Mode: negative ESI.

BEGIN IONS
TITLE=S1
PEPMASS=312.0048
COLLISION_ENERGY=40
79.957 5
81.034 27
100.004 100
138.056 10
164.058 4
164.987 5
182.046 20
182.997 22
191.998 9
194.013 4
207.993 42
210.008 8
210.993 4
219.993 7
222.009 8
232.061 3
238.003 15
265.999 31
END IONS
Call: Losses from the precursor: CH2O2 to 265.999, C2H2O3 to 238.003. By mass alone: 100.004 C3H2NO3-.

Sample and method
Study organism: Homo sapiens
Study: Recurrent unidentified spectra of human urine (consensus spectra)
